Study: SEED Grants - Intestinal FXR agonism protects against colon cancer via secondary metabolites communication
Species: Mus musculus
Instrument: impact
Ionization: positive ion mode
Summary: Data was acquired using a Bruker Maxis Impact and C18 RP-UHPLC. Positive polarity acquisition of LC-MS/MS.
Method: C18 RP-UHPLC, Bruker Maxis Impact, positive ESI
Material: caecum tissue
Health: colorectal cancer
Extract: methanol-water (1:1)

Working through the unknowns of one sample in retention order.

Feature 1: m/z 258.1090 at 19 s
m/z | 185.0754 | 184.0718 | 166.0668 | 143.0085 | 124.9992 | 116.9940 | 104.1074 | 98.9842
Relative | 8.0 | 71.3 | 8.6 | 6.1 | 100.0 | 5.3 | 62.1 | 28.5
assignment | - | - | - | - | C2H6O4P+ | - | C5H14NO+ | H4O4P+
Which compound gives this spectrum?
Ion formula probably C8H21NO6P+. Another ion of the same compound would help confirm this. Confidence 0.81.

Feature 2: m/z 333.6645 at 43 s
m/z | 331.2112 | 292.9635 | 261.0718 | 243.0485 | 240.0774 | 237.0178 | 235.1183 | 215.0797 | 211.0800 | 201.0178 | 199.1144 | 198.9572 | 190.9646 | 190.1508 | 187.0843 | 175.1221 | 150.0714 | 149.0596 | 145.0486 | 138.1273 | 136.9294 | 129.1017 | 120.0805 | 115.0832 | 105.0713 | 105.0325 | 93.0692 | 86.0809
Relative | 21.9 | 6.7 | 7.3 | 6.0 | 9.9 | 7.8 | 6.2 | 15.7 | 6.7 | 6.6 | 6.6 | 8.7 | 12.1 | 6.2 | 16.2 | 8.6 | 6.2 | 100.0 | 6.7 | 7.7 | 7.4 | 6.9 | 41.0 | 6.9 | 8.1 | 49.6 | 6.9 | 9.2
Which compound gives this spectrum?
Fragments with one fitting formula: 120.0805 C8H10N+, 93.0692 C7H9+.

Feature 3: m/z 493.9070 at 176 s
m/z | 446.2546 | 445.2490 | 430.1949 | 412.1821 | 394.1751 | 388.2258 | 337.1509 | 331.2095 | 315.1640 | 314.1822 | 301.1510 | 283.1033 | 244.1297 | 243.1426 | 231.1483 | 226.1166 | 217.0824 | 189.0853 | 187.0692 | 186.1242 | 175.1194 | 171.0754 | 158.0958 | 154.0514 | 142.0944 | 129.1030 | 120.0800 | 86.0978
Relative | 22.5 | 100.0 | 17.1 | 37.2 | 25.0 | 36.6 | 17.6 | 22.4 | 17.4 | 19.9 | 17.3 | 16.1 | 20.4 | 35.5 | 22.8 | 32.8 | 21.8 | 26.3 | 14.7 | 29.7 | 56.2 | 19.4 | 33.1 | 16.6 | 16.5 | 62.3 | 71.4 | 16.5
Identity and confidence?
Fragments with one fitting formula: 171.0754 C7H11N2O3+, 158.0958 C11H12N+, 120.0800 C8H10N+.
